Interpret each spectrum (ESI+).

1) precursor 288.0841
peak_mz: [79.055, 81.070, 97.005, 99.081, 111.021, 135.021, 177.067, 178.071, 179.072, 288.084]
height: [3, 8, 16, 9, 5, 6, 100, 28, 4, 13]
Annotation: [M+H]+ of C9H20O6P2, probably CCC1(COP(C)(=O)OC)COP(C)(=O)OC1. Likely class: Organooxygen compounds. What was isolated is the M+1 isotope of that ion. It comes off at 2.0 min.

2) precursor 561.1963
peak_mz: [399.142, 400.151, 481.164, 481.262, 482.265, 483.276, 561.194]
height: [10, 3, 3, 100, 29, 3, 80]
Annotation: C26H34NaO12+; most likely C26H34O12 as [M+Na]+. No structure assigned. Some main peaks are unassigned, so the spectrum may be mixed. It comes off at 2.1 min.

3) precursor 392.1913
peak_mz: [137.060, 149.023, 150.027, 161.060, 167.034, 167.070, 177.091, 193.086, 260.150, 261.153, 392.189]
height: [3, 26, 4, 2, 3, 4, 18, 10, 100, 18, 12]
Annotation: Likely magnesium adduct ion: MgC16H33N2O5Cl+. It comes off at 2.6 min.

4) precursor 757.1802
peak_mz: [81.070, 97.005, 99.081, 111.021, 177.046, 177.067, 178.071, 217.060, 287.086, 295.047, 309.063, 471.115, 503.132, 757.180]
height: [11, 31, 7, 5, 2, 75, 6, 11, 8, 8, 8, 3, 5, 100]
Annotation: Fragments with one fitting formula: 99.081 C6H11O+, 81.070 C6H9+. No formula scored well. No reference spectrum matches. It comes off at 2.7 min.

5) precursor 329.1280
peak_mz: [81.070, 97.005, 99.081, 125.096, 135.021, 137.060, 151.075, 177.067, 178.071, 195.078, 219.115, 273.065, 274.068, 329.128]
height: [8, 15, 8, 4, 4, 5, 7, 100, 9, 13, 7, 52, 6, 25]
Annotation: Precursor loses C4H8 to 273.065. Fragments with one fitting formula: 99.081 C6H11O+, 81.070 C6H9+. No formula scored well. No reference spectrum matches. It comes off at 3.1 min.

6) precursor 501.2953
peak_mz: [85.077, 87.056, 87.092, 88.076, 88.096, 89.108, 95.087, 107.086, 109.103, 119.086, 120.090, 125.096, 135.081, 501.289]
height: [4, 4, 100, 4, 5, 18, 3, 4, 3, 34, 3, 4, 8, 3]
ion: ["C4H9N2+", "C3H7N2O+", "C4H11N2+", "C4H10NO+", null, "C4H13N2+", null, "C8H11+", null, "C9H11+", null, null, "C9H11O+", null]
Annotation: Best ion formula, uncertain: C27H38N6NaO2+. This ion alone may not settle the call. It comes off at 4.9 min.

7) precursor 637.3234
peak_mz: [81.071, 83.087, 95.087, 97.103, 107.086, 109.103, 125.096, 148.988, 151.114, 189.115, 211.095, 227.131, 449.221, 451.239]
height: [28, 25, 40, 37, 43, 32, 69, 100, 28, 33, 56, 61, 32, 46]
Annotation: Fragments with one fitting formula: 107.086 C8H11+. No formula scored well. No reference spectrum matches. It comes off at 5.0 min.

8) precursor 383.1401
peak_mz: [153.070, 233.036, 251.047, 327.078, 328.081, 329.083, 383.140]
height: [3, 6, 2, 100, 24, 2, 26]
ion: [null, "C12H10O3P+", null, "C18H16O4P+ loss of C4H8", null, null, "precursor"]
Annotation: Tentatively (2-tert-butylphenyl) diphenyl phosphate, CC(C)(C)c1ccccc1OP(=O)(Oc1ccccc1)Oc1ccccc1 or a related isomer (C22H23O4P, [M+H]+). It comes off at 5.6 min.
Candidates for C22H23O4P [M+H]+, with the chance of each: (2-tert-butylphenyl) diphenyl phosphate, CC(C)(C)c1ccccc1OP(=O)(Oc1ccccc1)Oc1ccccc1: 0.31; (4-tert-butylphenyl) diphenyl phosphate, CC(C)(C)c1ccc(OP(=O)(Oc2ccccc2)Oc2ccccc2)cc1: 0.22; something else: 0.47

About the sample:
Listed for the study as a whole: Homo sapiens, environmental samples
Mass spectrometer: Orbitrap (Q-Exactive)
Preparation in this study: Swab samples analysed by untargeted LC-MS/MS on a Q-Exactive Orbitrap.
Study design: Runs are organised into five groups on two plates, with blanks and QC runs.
Sample metadata: material: swab
